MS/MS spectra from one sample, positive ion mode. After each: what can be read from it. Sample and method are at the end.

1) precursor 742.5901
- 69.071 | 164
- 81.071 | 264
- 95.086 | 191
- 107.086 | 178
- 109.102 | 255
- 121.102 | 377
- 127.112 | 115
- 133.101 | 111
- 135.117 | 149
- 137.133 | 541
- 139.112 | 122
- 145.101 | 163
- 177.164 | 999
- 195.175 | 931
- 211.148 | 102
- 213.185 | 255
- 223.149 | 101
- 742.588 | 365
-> Low-mass fragments fit 139.112 C9H15O+, 137.133 C10H17+, 127.112 C8H15O+, 121.102 C9H13+, 109.102 C8H13+, 107.086 C8H11+, 95.086 C7H11+. No formula scored well. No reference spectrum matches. tR 932 s.

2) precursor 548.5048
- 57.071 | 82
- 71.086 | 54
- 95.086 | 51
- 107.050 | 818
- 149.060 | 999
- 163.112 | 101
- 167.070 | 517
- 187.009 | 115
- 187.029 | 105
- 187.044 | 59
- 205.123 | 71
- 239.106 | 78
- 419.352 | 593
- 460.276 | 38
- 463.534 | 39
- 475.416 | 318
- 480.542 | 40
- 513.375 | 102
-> [M+NH4]+ of C35H62O3; probably Irganox 1076, CCCCCCCCCCCCCCCCCCOC(=O)CCc1cc(C(C)(C)C)c(O)c(C(C)(C)C)c1 or a near isomer. tR 969 s.
Peaks:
  m/z 475.416 C31H55O3+
  m/z 205.123 C13H17O2+
  m/z 167.070 C9H11O3+
  m/z 163.112 C11H15O+
  m/z 149.060 C9H9O2+
  m/z 107.050 C7H7O+
  m/z 95.086 C7H11+
  m/z 71.086 C5H11+
  m/z 57.071 C4H9+
Ranked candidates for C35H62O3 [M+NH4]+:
  Irganox 1076, CCCCCCCCCCCCCCCCCCOC(=O)CCc1cc(C(C)(C)C)c(O)c(C(C)(C)C)c1 (0.72)
  octadecyl 3-(2,3-ditert-butyl-4-hydroxyphenyl)propanoate, CCCCCCCCCCCCCCCCCCOC(=O)CCc1ccc(O)c(C(C)(C)C)c1C(C)(C)C (0.05)
  none of these (0.23)

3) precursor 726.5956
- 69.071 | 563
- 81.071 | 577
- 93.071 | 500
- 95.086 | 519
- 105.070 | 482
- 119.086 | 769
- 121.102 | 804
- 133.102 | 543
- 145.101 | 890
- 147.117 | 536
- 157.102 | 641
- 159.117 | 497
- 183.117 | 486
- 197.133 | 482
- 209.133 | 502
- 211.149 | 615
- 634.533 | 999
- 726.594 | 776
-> Low-mass fragments fit 159.117 C12H15+, 157.102 C12H13+, 147.117 C11H15+, 133.102 C10H13+, 121.102 C9H13+, 119.086 C9H11+, 105.070 C8H9+, 95.086 C7H11+, 93.071 C7H9+, 81.071 C6H9+. No formula scored well. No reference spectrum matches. tR 950 s.

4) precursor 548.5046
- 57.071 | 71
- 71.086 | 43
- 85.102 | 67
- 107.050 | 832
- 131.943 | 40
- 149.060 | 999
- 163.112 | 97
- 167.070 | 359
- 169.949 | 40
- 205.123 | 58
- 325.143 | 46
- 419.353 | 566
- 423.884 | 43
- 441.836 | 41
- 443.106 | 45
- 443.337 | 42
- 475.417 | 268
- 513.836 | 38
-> [M+NH4]+ of C35H62O3; probably Irganox 1076, CCCCCCCCCCCCCCCCCCOC(=O)CCc1cc(C(C)(C)C)c(O)c(C(C)(C)C)c1 or a near isomer. tR 956 s.
Peaks:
  m/z 475.417 C31H55O3+
  m/z 419.353 C27H47O3+
  m/z 205.123 C13H17O2+
  m/z 167.070 C9H11O3+
  m/z 163.112 C11H15O+
  m/z 149.060 C9H9O2+
  m/z 107.050 C7H7O+
  m/z 85.102 C6H13+
  m/z 71.086 C5H11+
  m/z 57.071 C4H9+
Ranked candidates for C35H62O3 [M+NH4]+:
  Irganox 1076, CCCCCCCCCCCCCCCCCCOC(=O)CCc1cc(C(C)(C)C)c(O)c(C(C)(C)C)c1 (0.73)
  octadecyl 3-(2,3-ditert-butyl-4-hydroxyphenyl)propanoate, CCCCCCCCCCCCCCCCCCOC(=O)CCc1ccc(O)c(C(C)(C)C)c1C(C)(C)C (0.05)
  none of these (0.22)

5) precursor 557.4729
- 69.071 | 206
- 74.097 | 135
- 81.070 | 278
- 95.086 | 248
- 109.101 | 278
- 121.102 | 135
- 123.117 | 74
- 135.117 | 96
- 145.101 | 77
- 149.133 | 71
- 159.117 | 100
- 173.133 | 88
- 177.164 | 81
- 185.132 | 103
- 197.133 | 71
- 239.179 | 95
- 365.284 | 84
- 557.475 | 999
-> Low-mass fragments fit 159.117 C12H15+, 149.133 C11H17+, 145.101 C11H13+, 135.117 C10H15+, 123.117 C9H15+, 121.102 C9H13+, 109.101 C8H13+, 95.086 C7H11+, 81.070 C6H9+, 74.097 C4H12N+, 69.071 C5H9+. No formula scored well. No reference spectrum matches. tR 940 s.

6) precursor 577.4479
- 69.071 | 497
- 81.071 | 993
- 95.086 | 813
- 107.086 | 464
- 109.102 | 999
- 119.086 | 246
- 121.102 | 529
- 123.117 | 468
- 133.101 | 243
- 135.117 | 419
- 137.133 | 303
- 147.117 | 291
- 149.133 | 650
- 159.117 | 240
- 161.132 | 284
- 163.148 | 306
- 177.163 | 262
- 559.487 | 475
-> Candidate ion formulas, none certain: C35H61O6+ (70% of fragment height). Top candidate: [M+H]+ of C35H60O6. Under C35H61O6+: peaks explained: 163.148 C12H19+, 161.132 C12H17+, 159.117 C12H15+, 149.133 C11H17+, 147.117 C11H15+, 137.133 C10H17+, 135.117 C10H15+, 133.101 C10H13+, 123.117 C9H15+, 121.102 C9H13+, 119.086 C9H11+, 109.102 C8H13+, 107.086 C8H11+, 95.086 C7H11+, 81.071 C6H9+, 69.071 C5H9+. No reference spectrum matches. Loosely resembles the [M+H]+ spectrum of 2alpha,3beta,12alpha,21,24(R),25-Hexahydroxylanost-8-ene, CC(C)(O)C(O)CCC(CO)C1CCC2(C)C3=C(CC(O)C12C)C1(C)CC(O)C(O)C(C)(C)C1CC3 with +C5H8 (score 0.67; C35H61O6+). tR 976 s.

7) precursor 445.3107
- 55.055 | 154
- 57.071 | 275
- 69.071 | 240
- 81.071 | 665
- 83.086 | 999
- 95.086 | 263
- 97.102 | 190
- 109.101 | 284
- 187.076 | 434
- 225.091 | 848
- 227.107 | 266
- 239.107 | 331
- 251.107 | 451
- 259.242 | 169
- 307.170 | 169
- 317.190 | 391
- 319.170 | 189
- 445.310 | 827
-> [M+H]+ of C31H40O2; a weak lead is Menaquinone-4, CC(C)=CCCC(C)=CCCC(C)=CCCC(C)=CCC1=C(C)C(=O)c2ccccc2C1=O or something close to it. tR 936 s.
Peaks:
  m/z 445.310 precursor
  m/z 319.170 C22H23O2+
  m/z 259.242 C19H31+
  m/z 251.107 C17H15O2+
  m/z 239.107 C16H15O2+
  m/z 227.107 C15H15O2+
  m/z 225.091 C15H13O2+
  m/z 187.076 C12H11O2+
  m/z 109.101 C8H13+
  m/z 97.102 C7H13+
  m/z 95.086 C7H11+
  m/z 83.086 C6H11+
  m/z 81.071 C6H9+
  m/z 69.071 C5H9+
  m/z 57.071 C4H9+
  m/z 55.055 C4H7+
Ranked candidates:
  Menaquinone-4, CC(C)=CCCC(C)=CCCC(C)=CCCC(C)=CCC1=C(C)C(=O)c2ccccc2C1=O as [M+H]+ (0.34)
  CC(C)=CCCC(C)=CCCC(C)=CCCC1(C)C=Cc2c(C)c(O)c3ccccc3c2O1 as [M+H]+ (0.27)
  CC(C)=CCCC(C)=CCCC(C)=CCCC(C)(O)C=Cc1c(C)c(O)c2ccccc2c1O as [M+H-H2O]+ (0.05)
  none of these (0.34)

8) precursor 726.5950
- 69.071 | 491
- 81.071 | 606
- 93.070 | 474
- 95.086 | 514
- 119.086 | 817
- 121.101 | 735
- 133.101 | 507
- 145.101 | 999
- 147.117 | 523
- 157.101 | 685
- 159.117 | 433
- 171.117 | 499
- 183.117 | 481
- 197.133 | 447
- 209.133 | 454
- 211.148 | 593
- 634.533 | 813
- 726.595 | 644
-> Low-mass fragments fit 159.117 C12H15+, 147.117 C11H15+, 145.101 C11H13+, 133.101 C10H13+, 121.101 C9H13+, 119.086 C9H11+, 95.086 C7H11+, 93.070 C7H9+, 81.071 C6H9+, 69.071 C5H9+. No formula scored well. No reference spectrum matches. tR 943 s.

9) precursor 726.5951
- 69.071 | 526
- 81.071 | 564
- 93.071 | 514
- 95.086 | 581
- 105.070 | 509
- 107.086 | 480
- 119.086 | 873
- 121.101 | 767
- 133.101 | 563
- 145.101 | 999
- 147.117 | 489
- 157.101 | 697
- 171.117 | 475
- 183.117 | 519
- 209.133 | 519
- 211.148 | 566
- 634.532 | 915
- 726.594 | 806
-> Low-mass fragments fit 145.101 C11H13+, 133.101 C10H13+, 121.101 C9H13+, 119.086 C9H11+, 107.086 C8H11+, 105.070 C8H9+, 95.086 C7H11+, 93.071 C7H9+, 81.071 C6H9+. No formula scored well. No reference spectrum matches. tR 987 s.

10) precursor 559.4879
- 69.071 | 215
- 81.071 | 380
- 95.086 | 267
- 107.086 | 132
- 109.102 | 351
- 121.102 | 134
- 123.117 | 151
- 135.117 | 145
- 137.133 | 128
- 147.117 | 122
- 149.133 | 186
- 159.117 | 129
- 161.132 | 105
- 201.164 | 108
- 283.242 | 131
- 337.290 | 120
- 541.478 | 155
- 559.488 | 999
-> Candidate ion formulas, none certain: C40H63O+ (63% of fragment height). Top candidate: [M+H]+ of C40H62O. Under C40H63O+: assigned ions: 541.478 C40H61+, 337.290 C25H37+, 159.117 C12H15+, 149.133 C11H17+, 147.117 C11H15+, 137.133 C10H17+, 135.117 C10H15+, 123.117 C9H15+, 121.102 C9H13+, 109.102 C8H13+, 107.086 C8H11+, 95.086 C7H11+, 81.071 C6H9+, 69.071 C5H9+. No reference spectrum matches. tR 985 s.

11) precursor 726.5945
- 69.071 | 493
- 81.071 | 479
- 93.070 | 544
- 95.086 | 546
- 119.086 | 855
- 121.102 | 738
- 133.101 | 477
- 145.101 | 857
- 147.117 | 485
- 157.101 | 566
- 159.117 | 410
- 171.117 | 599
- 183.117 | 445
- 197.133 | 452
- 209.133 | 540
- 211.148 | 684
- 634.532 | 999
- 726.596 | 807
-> Low-mass fragments fit 157.101 C12H13+, 133.101 C10H13+, 121.102 C9H13+, 119.086 C9H11+, 95.086 C7H11+, 93.070 C7H9+, 81.071 C6H9+. No formula scored well. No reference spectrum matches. tR 981 s.

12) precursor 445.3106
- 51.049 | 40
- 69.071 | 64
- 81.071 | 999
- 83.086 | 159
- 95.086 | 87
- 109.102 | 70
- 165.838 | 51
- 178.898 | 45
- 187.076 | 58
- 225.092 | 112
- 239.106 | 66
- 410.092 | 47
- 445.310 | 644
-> Candidate ion formulas, none certain: C31H41O2+ (65% of fragment height); C23H45N2O4S+ (72% of fragment height). Under C31H41O2+: peaks explained: 225.092 C15H13O2+, 187.076 C12H11O2+, 109.102 C8H13+, 95.086 C7H11+, 83.086 C6H11+, 81.071 C6H9+, 69.071 C5H9+. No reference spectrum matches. tR 969 s.

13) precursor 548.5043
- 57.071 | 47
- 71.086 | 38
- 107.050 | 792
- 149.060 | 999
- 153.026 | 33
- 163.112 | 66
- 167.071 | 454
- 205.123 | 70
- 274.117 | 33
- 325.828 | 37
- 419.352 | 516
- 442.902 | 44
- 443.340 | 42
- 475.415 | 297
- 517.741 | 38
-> [M+NH4]+ of C35H62O3; probably Irganox 1076, CCCCCCCCCCCCCCCCCCOC(=O)CCc1cc(C(C)(C)C)c(O)c(C(C)(C)C)c1 or a near isomer. tR 963 s.
Peaks:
  m/z 475.415 C31H55O3+
  m/z 205.123 C13H17O2+
  m/z 167.071 C9H11O3+
  m/z 163.112 C11H15O+
  m/z 149.060 C9H9O2+
  m/z 107.050 C7H7O+
  m/z 57.071 C4H9+
Ranked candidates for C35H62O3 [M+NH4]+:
  Irganox 1076, CCCCCCCCCCCCCCCCCCOC(=O)CCc1cc(C(C)(C)C)c(O)c(C(C)(C)C)c1 (0.73)
  octadecyl 3-(2,3-ditert-butyl-4-hydroxyphenyl)propanoate, CCCCCCCCCCCCCCCCCCOC(=O)CCc1ccc(O)c(C(C)(C)C)c1C(C)(C)C (0.05)
  none of these (0.22)

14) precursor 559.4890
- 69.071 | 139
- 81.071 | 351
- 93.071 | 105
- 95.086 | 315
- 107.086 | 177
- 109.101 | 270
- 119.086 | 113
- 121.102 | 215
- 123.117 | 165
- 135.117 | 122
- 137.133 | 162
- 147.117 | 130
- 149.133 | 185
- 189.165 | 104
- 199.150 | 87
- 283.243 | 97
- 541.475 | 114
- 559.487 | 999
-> Candidate ion formulas, none certain: C40H63O+ (77% of fragment height). Top candidate: [M+H]+ of C40H62O. Under C40H63O+: fragment formulas: 283.243 C21H31+, 199.150 C15H19+, 189.165 C14H21+, 149.133 C11H17+, 147.117 C11H15+, 137.133 C10H17+, 135.117 C10H15+, 123.117 C9H15+, 121.102 C9H13+, 119.086 C9H11+, 109.101 C8H13+, 107.086 C8H11+, 95.086 C7H11+, 93.071 C7H9+, 81.071 C6H9+, 69.071 C5H9+. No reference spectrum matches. tR 970 s.

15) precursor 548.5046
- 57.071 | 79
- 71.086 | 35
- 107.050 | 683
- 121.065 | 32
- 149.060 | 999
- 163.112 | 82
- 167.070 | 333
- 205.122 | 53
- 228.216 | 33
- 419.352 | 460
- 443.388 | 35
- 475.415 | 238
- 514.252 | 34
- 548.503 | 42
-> [M+NH4]+ of C35H62O3; probably Irganox 1076, CCCCCCCCCCCCCCCCCCOC(=O)CCc1cc(C(C)(C)C)c(O)c(C(C)(C)C)c1 or a near isomer. tR 987 s.
Peaks:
  m/z 548.503 precursor
  m/z 475.415 C31H55O3+
  m/z 167.070 C9H11O3+
  m/z 163.112 C11H15O+
  m/z 149.060 C9H9O2+
  m/z 107.050 C7H7O+
  m/z 57.071 C4H9+
Ranked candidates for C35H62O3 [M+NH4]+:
  Irganox 1076, CCCCCCCCCCCCCCCCCCOC(=O)CCc1cc(C(C)(C)C)c(O)c(C(C)(C)C)c1 (0.80)
  none of these (0.20)

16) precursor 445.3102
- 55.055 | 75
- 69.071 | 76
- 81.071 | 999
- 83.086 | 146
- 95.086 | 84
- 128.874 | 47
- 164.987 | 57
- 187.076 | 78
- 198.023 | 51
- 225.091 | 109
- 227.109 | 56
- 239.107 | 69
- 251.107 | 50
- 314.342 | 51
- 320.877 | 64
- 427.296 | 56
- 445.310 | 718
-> Likely Menaquinone-4, CC(C)=CCCC(C)=CCCC(C)=CCCC(C)=CCC1=C(C)C(=O)c2ccccc2C1=O (C31H40O2, [M+H]+). Likely class: Prenol lipids. tR 984 s.
Peaks:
  m/z 445.310 precursor
  m/z 251.107 C17H15O2+
  m/z 225.091 C15H13O2+ (piece *C(C)=CCC1=C(C)C(=O)c2ccccc2C1=O)
  m/z 187.076 C12H11O2+ (piece *CC1=C(C)C(=O)c2ccccc2C1=O)
  m/z 95.086 C7H11+
  m/z 83.086 C6H11+ (piece *CCC=C(C)C)
  m/z 81.071 C6H9+
  m/z 69.071 C5H9+ (piece *CC=C(C)C)
  m/z 55.055 C4H7+ (piece *C=C(C)C)
Ranked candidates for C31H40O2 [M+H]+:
  Menaquinone-4, CC(C)=CCCC(C)=CCCC(C)=CCCC(C)=CCC1=C(C)C(=O)c2ccccc2C1=O (0.72)
  CC(C)=CCCC(C)=CCCC(C)=CCCC1(C)C=Cc2c(C)c(O)c3ccccc3c2O1 (0.11)
  CC(C)=CCCC(C)=CCCC(C)=CCCC(C)=CCCC1=CC(=O)c2ccccc2C1=O (0.03)
  CC(C)=CCCC(C)=CCC(C=C(C)CCC=C(C)C)C1=C(C)C(=O)c2ccccc2C1=O (0.03)
  none of these (0.11)

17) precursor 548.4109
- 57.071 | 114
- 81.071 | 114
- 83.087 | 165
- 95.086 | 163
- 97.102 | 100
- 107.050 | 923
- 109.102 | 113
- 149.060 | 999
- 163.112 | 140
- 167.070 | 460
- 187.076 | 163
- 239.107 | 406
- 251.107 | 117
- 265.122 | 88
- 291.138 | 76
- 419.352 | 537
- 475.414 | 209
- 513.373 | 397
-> Low-mass fragments fit 109.102 C8H13+, 107.050 C7H7O+, 97.102 C7H13+, 95.086 C7H11+, 81.071 C6H9+. No formula scored well. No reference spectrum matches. tR 972 s.

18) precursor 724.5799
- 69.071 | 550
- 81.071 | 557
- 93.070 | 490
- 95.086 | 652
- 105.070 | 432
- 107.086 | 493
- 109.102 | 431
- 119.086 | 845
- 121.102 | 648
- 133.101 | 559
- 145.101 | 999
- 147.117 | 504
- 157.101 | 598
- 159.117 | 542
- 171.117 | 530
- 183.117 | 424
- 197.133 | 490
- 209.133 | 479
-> Low-mass fragments fit 145.101 C11H13+, 133.101 C10H13+, 121.102 C9H13+, 119.086 C9H11+, 109.102 C8H13+, 107.086 C8H11+, 105.070 C8H9+, 95.086 C7H11+, 93.070 C7H9+, 81.071 C6H9+. No formula scored well. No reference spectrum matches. tR 966 s.

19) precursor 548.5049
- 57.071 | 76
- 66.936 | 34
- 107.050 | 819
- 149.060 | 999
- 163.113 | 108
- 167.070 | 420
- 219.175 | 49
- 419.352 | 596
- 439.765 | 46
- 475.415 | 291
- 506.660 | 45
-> [M+NH4]+ of C35H62O3; probably Irganox 1076, CCCCCCCCCCCCCCCCCCOC(=O)CCc1cc(C(C)(C)C)c(O)c(C(C)(C)C)c1 or a near isomer. Likely class: Fatty Acyls. tR 932 s.
Peaks:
  m/z 219.175 C15H23O+
  m/z 167.070 C9H11O3+
  m/z 163.113 C11H15O+
  m/z 149.060 C9H9O2+
  m/z 107.050 C7H7O+
  m/z 57.071 C4H9+
Ranked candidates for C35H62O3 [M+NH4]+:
  Irganox 1076, CCCCCCCCCCCCCCCCCCOC(=O)CCc1cc(C(C)(C)C)c(O)c(C(C)(C)C)c1 (0.73)
  octadecyl 3-(2,3-ditert-butyl-4-hydroxyphenyl)propanoate, CCCCCCCCCCCCCCCCCCOC(=O)CCc1ccc(O)c(C(C)(C)C)c1C(C)(C)C (0.05)
  none of these (0.22)

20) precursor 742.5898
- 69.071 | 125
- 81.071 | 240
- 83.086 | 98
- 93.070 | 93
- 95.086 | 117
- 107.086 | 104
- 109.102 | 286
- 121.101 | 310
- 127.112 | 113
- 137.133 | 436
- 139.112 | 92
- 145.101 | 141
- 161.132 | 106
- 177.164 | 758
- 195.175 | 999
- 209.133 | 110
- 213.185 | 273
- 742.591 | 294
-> Low-mass fragments fit 145.101 C11H13+, 139.112 C9H15O+, 137.133 C10H17+, 127.112 C8H15O+, 121.101 C9H13+, 109.102 C8H13+, 107.086 C8H11+, 95.086 C7H11+, 93.070 C7H9+, 83.086 C6H11+, 81.071 C6H9+. No formula scored well. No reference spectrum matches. tR 947 s.

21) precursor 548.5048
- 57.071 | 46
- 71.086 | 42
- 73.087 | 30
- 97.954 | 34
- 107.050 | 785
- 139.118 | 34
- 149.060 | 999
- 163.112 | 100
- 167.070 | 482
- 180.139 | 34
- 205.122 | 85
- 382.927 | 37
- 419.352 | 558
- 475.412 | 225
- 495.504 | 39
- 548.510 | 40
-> [M+NH4]+ of C35H62O3; probably Irganox 1076, CCCCCCCCCCCCCCCCCCOC(=O)CCc1cc(C(C)(C)C)c(O)c(C(C)(C)C)c1 or a near isomer. tR 948 s.
Peaks:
  m/z 548.510 precursor
  m/z 167.070 C9H11O3+
  m/z 163.112 C11H15O+
  m/z 149.060 C9H9O2+
  m/z 107.050 C7H7O+
  m/z 71.086 C5H11+
  m/z 57.071 C4H9+
Ranked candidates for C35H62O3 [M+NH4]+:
  Irganox 1076, CCCCCCCCCCCCCCCCCCOC(=O)CCc1cc(C(C)(C)C)c(O)c(C(C)(C)C)c1 (0.73)
  octadecyl 3-(2,3-ditert-butyl-4-hydroxyphenyl)propanoate, CCCCCCCCCCCCCCCCCCOC(=O)CCc1ccc(O)c(C(C)(C)C)c1C(C)(C)C (0.05)
  none of these (0.22)

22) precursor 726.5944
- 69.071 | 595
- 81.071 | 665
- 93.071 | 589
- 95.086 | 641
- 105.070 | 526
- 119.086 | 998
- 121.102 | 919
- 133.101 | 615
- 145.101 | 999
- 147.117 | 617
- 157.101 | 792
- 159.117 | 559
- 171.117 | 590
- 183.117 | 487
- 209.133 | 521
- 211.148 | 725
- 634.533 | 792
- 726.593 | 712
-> Low-mass fragments fit 121.102 C9H13+, 119.086 C9H11+, 105.070 C8H9+, 95.086 C7H11+, 93.071 C7H9+, 81.071 C6H9+. No formula scored well. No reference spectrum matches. tR 956 s.

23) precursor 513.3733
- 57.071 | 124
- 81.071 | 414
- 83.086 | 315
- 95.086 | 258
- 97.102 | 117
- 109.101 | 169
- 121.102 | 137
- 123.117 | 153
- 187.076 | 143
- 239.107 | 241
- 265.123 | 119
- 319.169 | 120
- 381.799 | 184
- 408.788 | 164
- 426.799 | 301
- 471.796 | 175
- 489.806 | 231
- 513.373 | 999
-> [M+H]+ of C36H48O2; a weak lead is CC(C)=CCCC(C)=CCCC(C)=CCCC(C)=CCCC(C)=CCC1=C(C)C(=O)c2ccccc2C1=O or something close to it. tR 972 s.
Peaks:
  m/z 513.373 precursor
  m/z 265.123 C18H17O2+
  m/z 187.076 C12H11O2+
  m/z 123.117 C9H15+
  m/z 121.102 C9H13+
  m/z 109.101 C8H13+
  m/z 97.102 C7H13+
  m/z 95.086 C7H11+
  m/z 83.086 C6H11+
  m/z 81.071 C6H9+
  m/z 57.071 C4H9+
Ranked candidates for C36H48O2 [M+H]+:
  CC(C)=CCCC(C)=CCCC(C)=CCCC(C)=CCCC(C)=CCC1=C(C)C(=O)c2ccccc2C1=O (0.25)
  none of these (0.75)

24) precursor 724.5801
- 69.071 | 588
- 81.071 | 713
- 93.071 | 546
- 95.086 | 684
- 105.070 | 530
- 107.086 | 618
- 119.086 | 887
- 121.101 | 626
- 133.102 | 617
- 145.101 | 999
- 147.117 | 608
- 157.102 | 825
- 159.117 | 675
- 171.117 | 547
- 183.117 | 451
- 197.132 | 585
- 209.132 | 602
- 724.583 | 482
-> Low-mass fragments fit 171.117 C13H15+, 157.102 C12H13+, 147.117 C11H15+, 133.102 C10H13+, 121.101 C9H13+, 119.086 C9H11+, 107.086 C8H11+, 105.070 C8H9+, 95.086 C7H11+, 93.071 C7H9+, 81.071 C6H9+. No formula scored well. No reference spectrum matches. tR 936 s.

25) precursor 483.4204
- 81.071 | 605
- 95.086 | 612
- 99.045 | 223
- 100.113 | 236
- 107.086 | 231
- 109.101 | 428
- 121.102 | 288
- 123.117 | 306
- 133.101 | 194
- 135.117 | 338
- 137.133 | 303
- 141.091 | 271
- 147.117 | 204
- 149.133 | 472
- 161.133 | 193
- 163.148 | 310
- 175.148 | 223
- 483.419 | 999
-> Low-mass fragments fit 161.133 C12H17+, 147.117 C11H15+, 141.091 C8H13O2+, 137.133 C10H17+, 133.101 C10H13+, 123.117 C9H15+, 121.102 C9H13+, 109.101 C8H13+, 107.086 C8H11+, 100.113 C6H14N+, 99.045 C5H7O2+, 95.086 C7H11+, 81.071 C6H9+. No formula scored well. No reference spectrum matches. tR 932 s.

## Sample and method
Organism or sample type: Halapricum desulfurican
Mass spectrometer: Q Exactive
Strain: HSR12-1
Material: archaeal cells, intact polar lipids
Data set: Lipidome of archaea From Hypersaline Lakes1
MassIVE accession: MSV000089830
